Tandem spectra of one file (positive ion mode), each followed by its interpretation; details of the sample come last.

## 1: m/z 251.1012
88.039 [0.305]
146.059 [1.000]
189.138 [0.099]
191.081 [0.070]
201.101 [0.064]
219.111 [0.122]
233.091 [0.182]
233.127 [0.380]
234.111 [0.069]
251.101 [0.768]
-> C12H15N2O4+; most likely C12H14N2O4 as [M+H]+. No structure assigned. Confidence 0.73. It comes off at 129 s.
Structure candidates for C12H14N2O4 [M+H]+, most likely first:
  COC(=O)C(N)CC1(O)C(=O)Nc2ccccc21 (in silico) 10%
  not listed 90%
Peak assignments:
  251.101 C12H15N2O4+ precursor
  233.091 C12H13N2O3+ (loss of H2O)
  191.081 C10H11N2O2+ (loss of C2H4O2)
  146.059 C9H8NO+ (loss of C3H7NO3)
  88.039 C3H6NO2+ (loss of C9H9NO2)

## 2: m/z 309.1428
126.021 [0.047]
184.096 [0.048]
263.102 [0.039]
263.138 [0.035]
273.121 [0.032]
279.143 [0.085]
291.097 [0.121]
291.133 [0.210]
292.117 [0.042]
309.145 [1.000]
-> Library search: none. No confident formula. Precursor loses NH3 to 292.117, H2O to 291.133, CH2O2 to 263.138, C2H6O to 263.102. It comes off at 132 s.

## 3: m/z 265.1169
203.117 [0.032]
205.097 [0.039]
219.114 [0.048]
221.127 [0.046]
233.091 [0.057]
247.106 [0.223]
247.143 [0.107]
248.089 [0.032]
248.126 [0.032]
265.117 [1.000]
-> Ion formula probably C13H17N2O4+. Confidence 0.75. It comes off at 134 s.
Peak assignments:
  265.117 C13H17N2O4+ precursor
  247.106 C13H15N2O3+ (loss of H2O)
  233.091 C12H13N2O3+ (loss of CH4O)
  221.127 C12H17N2O2+ (loss of CO2)
  203.117 C12H15N2O+ (loss of CH2O3)

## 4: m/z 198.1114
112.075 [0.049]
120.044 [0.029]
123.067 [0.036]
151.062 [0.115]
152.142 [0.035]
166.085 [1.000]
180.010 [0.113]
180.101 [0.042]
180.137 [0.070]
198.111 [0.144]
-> C10H16NO3+; most likely C10H15NO3 as [M+H]+. No structure assigned. Confidence 0.87. It comes off at 135 s.
Peak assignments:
  198.111 C10H16NO3+ precursor
  180.101 C10H14NO2+ (loss of H2O)
  166.085 C9H12NO2+ (loss of CH4O)
  151.062 C8H9NO2+•
  112.075 C6H10NO+ (loss of C4H6O2)

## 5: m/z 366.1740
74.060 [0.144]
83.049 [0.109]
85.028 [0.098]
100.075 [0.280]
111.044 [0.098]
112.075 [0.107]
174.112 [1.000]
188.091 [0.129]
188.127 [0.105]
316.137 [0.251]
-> C15H28NO9+; most likely C15H27NO9 as [M+H]+. No structure assigned. Confidence 0.73. It comes off at 144 s.
Peak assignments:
  316.137 C14H22NO7+ (loss of CH6O2)
  188.127 C9H18NO3+ (loss of C6H10O6)
  188.091 C8H14NO4+ (loss of C7H14O5)
  174.112 C8H16NO3+ (loss of C7H12O6)
  112.075 C6H10NO+
  111.044 C6H7O2+
  100.075 C5H10NO+
  85.028 C4H5O2+
  83.049 C5H7O+
  74.060 C3H8NO+

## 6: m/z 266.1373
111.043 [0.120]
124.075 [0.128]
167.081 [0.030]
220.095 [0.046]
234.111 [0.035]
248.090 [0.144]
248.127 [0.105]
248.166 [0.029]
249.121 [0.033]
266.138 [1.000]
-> The ion is C14H20NO4+. Confidence 0.99. It comes off at 146 s.
Peak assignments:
  266.138 C14H20NO4+ precursor
  248.127 C14H18NO3+ (loss of H2O)
  234.111 C13H16NO3+ (loss of CH4O)
  220.095 C12H14NO3+ (loss of C2H6O)
  124.075 C7H10NO+ (loss of C7H10O3)
  111.043 C6H7O2+ (loss of C8H13NO2)

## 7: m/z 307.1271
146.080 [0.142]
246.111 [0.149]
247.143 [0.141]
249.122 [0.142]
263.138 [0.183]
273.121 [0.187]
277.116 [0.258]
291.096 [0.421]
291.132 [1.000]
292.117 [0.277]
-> The ion is C15H19N2O5+. This scan alone may not settle the call. Confidence 0.96. It comes off at 146 s.
Peak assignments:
  291.096 C14H15N2O5+ (loss of CH4)
  277.116 C14H17N2O4+ (loss of CH2O)
  263.138 C14H19N2O3+ (loss of CO2)
  249.122 C13H17N2O3+ (loss of C2H2O2)
  246.111 C14H16NO3+ (loss of CH3NO2)
  146.080 C6H12NO3+ (loss of C9H7NO2)

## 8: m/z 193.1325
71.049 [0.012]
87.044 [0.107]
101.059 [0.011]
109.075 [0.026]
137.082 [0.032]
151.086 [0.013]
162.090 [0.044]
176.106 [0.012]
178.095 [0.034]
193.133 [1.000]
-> C11H17N2O+; most likely C11H16N2O as [M+H]+. No structure assigned. It comes off at 158 s.

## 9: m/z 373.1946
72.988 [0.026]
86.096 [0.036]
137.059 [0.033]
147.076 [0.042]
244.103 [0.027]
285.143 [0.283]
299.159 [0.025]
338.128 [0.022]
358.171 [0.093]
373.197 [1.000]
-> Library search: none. Formula candidates: C17H29N2O7+ (64% of fragment height). By mass alone: 147.076 C5H11N2O3+, 137.059 C8H9O2+, 86.096 C5H12N+. It comes off at 164 s.

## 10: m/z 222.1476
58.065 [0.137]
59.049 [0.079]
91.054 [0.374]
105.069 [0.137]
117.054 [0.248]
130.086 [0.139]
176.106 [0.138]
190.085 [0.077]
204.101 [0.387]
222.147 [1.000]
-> Ion formula probably C13H20NO2+. Confidence 0.79. It comes off at 169 s.
Peak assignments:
  222.147 C13H20NO2+ precursor
  176.106 C11H14NO+ (loss of C2H6O)
  130.086 C6H12NO2+ (loss of C7H8)
  105.069 C8H9+ (loss of C5H11NO2)
  91.054 C7H7+ (loss of C6H13NO2)
  59.049 C3H7O+ (loss of C10H13NO)
  58.065 C3H8N+ (loss of C10H12O2)

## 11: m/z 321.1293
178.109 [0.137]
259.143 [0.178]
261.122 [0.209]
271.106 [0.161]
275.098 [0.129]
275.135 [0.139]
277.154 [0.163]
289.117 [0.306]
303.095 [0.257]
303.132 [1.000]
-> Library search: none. No confident formula. It comes off at 170 s.

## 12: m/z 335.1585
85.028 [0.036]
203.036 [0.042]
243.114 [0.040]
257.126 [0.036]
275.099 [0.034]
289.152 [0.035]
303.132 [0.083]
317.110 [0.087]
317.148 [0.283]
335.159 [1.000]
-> Ion formula probably C17H23N2O5+. Confidence 0.88. It comes off at 174 s.
Peak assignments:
  335.159 C17H23N2O5+ precursor
  317.148 C17H21N2O4+ (loss of H2O)
  303.132 C16H19N2O4+ (loss of CH4O)
  289.152 C16H21N2O3+ (loss of CH2O2)
  257.126 C15H17N2O2+ (loss of C2H6O3)
  85.028 C4H5O2+

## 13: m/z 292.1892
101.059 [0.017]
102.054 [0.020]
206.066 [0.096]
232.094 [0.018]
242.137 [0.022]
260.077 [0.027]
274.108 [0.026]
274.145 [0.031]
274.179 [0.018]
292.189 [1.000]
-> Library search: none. No confident formula. Precursor loses H2O to 274.179. By mass alone: 102.054 C4H8NO2+, 101.059 C5H9O2+. It comes off at 180 s.

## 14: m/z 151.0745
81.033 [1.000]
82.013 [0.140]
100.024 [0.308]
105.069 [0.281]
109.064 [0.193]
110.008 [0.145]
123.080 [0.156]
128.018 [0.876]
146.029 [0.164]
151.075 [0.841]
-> The ion is C9H11O2+. It comes off at 185 s.

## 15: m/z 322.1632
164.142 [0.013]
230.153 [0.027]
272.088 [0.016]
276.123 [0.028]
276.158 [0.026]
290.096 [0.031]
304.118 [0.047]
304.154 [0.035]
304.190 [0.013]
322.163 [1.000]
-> C17H24NO5+; most likely C17H23NO5 as [M+H]+. No structure assigned. It comes off at 186 s.

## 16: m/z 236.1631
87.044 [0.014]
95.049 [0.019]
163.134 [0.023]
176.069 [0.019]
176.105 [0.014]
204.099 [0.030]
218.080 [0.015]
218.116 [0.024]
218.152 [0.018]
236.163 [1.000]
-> The ion is C14H22NO2+. Confidence 0.93. It comes off at 188 s.
Peak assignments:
  236.163 C14H22NO2+ precursor
  218.152 C14H20NO+ (loss of H2O)
  176.105 C11H14NO+ (loss of C3H8O)
  163.134 C11H17N+•
  95.049 C6H7O+ (loss of C8H15NO)
  87.044 C4H7O2+ (loss of C10H15N)

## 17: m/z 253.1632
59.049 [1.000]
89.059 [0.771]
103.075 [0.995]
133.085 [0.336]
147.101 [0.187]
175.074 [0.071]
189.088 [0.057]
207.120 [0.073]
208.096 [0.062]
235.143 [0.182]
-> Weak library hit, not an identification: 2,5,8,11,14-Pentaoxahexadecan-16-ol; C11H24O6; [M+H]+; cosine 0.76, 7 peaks. Formula candidates: C11H25O6+ (54% of fragment height). The first would be C11H24O6 as [M+H]+. If C11H25O6+: assigned ions: 147.101 C7H15O3+, 133.085 C6H13O3+, 103.075 C5H11O2+, 89.059 C4H9O2+, 59.049 C3H7O+. It comes off at 191 s.

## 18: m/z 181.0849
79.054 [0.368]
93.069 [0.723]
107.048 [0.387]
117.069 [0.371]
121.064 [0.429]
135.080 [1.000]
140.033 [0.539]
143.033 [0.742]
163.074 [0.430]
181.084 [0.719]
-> C10H13O3+; most likely C10H12O3 as [M+H]+. No structure assigned. Confidence 0.82. It comes off at 196 s.
Peak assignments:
  181.084 C10H13O3+ precursor
  163.074 C10H11O2+ (loss of H2O)
  135.080 C9H11O+ (loss of CH2O2)
  121.064 C8H9O+ (loss of C2H4O2)
  117.069 C9H9+ (loss of CH2O2 + H2O)
  107.048 C7H7O+ (loss of C3H6O2)
  93.069 C7H9+ (loss of C3H4O3)
  79.054 C6H7+ (loss of C4H6O3)

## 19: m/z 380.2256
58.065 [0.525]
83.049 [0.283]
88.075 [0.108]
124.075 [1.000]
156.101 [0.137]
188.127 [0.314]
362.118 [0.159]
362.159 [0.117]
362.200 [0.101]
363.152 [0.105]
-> C17H34NO8+; most likely C17H33NO8 as [M+H]+. No structure assigned. Confidence 0.78. It comes off at 196 s.
Peak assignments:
  188.127 C9H18NO3+ (loss of C8H16O5)
  156.101 C8H14NO2+
  124.075 C7H10NO+
  88.075 C4H10NO+
  83.049 C5H7O+
  58.065 C3H8N+

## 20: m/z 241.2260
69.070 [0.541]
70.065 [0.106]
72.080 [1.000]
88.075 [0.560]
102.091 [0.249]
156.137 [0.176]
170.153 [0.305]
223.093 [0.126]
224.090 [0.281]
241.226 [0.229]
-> Ion formula probably C14H29N2O+. This spectrum alone may not be enough to confirm it. Confidence 0.65. It comes off at 198 s.
Peak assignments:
  241.226 C14H29N2O+ precursor
  170.153 C10H20NO+ (loss of C4H9N)
  156.137 C9H18NO+ (loss of C5H11N)
  102.091 C5H12NO+ (loss of C9H17N)
  88.075 C4H10NO+ (loss of C10H19N)
  72.080 C4H10N+ (loss of C10H19NO)
  70.065 C4H8N+ (loss of C10H21NO)
  69.070 C5H9+ (loss of C9H20N2O)

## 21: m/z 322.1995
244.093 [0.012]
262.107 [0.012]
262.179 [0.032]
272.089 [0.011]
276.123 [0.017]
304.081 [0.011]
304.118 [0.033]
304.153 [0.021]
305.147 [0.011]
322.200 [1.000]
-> Ion formula probably C18H28NO4+. This spectrum alone may not be enough to confirm it. It comes off at 200 s.

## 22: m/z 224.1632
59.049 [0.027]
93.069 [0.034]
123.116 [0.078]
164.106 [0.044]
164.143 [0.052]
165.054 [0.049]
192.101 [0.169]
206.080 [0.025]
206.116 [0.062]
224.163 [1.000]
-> Ion formula probably C13H22NO2+. It comes off at 203 s.

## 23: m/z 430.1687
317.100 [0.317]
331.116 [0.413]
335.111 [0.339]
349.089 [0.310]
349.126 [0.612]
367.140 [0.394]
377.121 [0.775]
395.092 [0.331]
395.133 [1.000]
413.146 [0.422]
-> The ion is C19H28NO10+. Confidence 1.00. It comes off at 204 s.
Peak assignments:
  377.121 C19H21O8+ (loss of 2 H2O + NH3)
  349.126 C18H21O7+ (loss of CH7NO3)
  349.089 C17H17O8+ (loss of C2H11NO2)
  335.111 C17H19O7+ (loss of C2H9NO3)
  331.116 C18H19O6+ (loss of CH9NO4)
  317.100 C17H17O6+ (loss of C2H11NO4)

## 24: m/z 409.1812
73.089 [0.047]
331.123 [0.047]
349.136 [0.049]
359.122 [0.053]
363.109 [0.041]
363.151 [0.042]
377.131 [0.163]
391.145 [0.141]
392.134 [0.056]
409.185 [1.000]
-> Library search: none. No confident formula. It comes off at 206 s.

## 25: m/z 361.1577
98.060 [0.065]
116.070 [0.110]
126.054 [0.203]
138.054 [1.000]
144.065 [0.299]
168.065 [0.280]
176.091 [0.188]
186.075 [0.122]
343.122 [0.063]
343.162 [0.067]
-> Ion formula probably C15H25N2O8+. Confidence 0.62. It comes off at 212 s.
Structure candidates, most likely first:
  COC(=O)C(C)NC(=O)C(C)OC1C(O)C2COC(O2)C1NC(C)=O as [M+H]+ (in silico) 9%
  COC(=O)C(C)NC(=O)C(C)OC1C(O)C(CO)OC(O)C1NC(C)=O as [M+H-H2O]+ (in silico) 4%
  not listed 87%
Peak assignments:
  186.075 C8H12NO4+ (loss of C7H13NO4)
  176.091 C7H14NO4+ (loss of C8H11NO4)
  168.065 C8H10NO3+ (loss of C7H15NO5)
  144.065 C6H10NO3+
  138.054 C7H8NO2+
  126.054 C6H8NO2+
  116.070 C5H10NO2+
  98.060 C5H8NO+

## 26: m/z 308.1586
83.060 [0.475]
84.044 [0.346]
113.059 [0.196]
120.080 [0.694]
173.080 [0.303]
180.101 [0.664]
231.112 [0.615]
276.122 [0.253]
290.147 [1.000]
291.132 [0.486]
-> C15H22N3O4+; most likely C15H21N3O4 as [M+H]+. No structure assigned. Class: Carboxylic acids and derivatives. Confidence 0.96. It comes off at 222 s.
Structure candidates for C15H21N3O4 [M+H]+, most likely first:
  COC(=O)C(Cc1ccccc1)NC(=O)C(N)CCC(N)=O (in silico) 16%
  not listed 84%
Peak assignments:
  291.132 C15H19N2O4+ (loss of NH3)
  231.112 C13H15N2O2+ (loss of C2H7NO2)
  180.101 C10H14NO2+ (loss of C5H8N2O2)
  173.080 C8H13O4+ (loss of C7H9N3)
  120.080 C8H10N+ (loss of C7H12N2O4)
  113.059 C6H9O2+ (loss of C9H13N3O2)
  84.044 C4H6NO+
  83.060 C4H7N2+

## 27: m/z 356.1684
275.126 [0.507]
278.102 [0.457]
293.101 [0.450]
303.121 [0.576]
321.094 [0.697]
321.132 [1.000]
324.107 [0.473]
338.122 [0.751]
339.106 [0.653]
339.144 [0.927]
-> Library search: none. No confident formula. Precursor loses H2O + NH3 to 321.132. It comes off at 223 s.

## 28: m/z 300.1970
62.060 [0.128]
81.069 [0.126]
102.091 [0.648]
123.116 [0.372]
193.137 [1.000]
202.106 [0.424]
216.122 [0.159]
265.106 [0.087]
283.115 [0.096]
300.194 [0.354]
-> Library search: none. No confident formula. By mass alone: 123.116 C9H15+, 102.091 C5H12NO+, 81.069 C6H9+, 62.060 C2H8NO+. It comes off at 225 s.

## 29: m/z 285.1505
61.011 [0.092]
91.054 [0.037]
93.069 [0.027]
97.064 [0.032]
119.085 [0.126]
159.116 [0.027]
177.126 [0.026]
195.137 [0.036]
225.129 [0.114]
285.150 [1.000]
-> Ion formula probably C15H25O3S+. Confidence 0.85. It comes off at 231 s.
Peak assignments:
  285.150 C15H25O3S+ precursor
  225.129 C13H21OS+ (loss of C2H4O2)
  195.137 C12H19O2+ (loss of C3H6OS)
  177.126 C12H17O+ (loss of C3H8O2S)
  159.116 C12H15+ (loss of C3H10O3S)
  119.085 C9H11+ (loss of C6H14O3S)
  97.064 C6H9O+ (loss of C9H16O2S)
  93.069 C7H9+ (loss of C8H16O3S)
  91.054 C7H7+ (loss of C8H18O3S)
  61.011 C2H5S+

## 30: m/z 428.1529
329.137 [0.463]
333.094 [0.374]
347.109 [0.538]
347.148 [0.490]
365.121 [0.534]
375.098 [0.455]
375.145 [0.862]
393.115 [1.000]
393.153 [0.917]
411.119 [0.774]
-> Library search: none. No confident formula. It comes off at 231 s.

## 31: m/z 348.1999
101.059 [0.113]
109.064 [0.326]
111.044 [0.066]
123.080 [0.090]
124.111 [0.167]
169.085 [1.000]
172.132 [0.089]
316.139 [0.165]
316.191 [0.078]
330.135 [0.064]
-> C16H30NO7+; most likely C16H26O7 as [M+NH4]+. No structure assigned. Confidence 0.84. It comes off at 232 s.
Peak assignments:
  172.132 C9H18NO2+ (loss of C7H12O5)
  169.085 C9H13O3+ (loss of C7H17NO4)
  123.080 C8H11O+
  111.044 C6H7O2+
  109.064 C7H9O+
  101.059 C5H9O2+

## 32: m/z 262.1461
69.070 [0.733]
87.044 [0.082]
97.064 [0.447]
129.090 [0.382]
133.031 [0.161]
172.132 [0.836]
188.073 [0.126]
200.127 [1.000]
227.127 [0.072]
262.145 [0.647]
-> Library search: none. Formula candidates: C12H24NO3S+ (77% of fragment height). The first would be C12H23NO3S as [M+H]+. If C12H24NO3S+: main product ions: 200.127 C10H18NO3+, 188.073 C8H14NO2S+, 172.132 C9H18NO2+, 133.031 C5H9O2S+, 129.090 C7H13O2+, 97.064 C6H9O+, 87.044 C4H7O2+, 69.070 C5H9+. It comes off at 237 s.

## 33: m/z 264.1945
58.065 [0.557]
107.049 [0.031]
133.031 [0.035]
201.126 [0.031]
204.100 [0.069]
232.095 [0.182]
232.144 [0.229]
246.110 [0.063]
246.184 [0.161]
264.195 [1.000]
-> C16H26NO2+; most likely C16H25NO2 as [M+H]+. No structure assigned. Confidence 0.78. It comes off at 237 s.
Peak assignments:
  264.195 C16H26NO2+ precursor
  246.184 C16H24NO+ (loss of H2O)
  232.144 C15H20O2+•
  201.126 C14H17O+ (loss of C2H9NO)
  107.049 C7H7O+ (loss of C9H19NO)
  58.065 C3H8N+

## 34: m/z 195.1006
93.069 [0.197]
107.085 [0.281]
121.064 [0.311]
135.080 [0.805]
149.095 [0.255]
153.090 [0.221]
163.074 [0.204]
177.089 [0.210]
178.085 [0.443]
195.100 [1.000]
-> The ion is C11H15O3+. This scan alone may not settle the call. Confidence 0.97. It comes off at 239 s.
Peak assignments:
  195.100 C11H15O3+ precursor
  177.089 C11H13O2+ (loss of H2O)
  163.074 C10H11O2+ (loss of CH4O)
  153.090 C9H13O2+ (loss of C2H2O)
  149.095 C10H13O+ (loss of CH2O2)
  135.080 C9H11O+ (loss of C2H4O2)
  121.064 C8H9O+ (loss of C3H6O2)
  107.085 C8H11+ (loss of C3H4O3)
  93.069 C7H9+ (loss of C4H6O3)

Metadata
Listed for the study as a whole: environmental samples, Synechococcus
Acquired on: Q Exactive Plus
Preparation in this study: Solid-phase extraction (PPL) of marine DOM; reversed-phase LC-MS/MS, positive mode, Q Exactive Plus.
Material: marine dissolved organic matter
Method: positive mode MS2, Q Exactive Plus
Dataset: DOM Inter-Laboratory-LCMS-2021-Lab030
Keywords: DOM, Interlab study
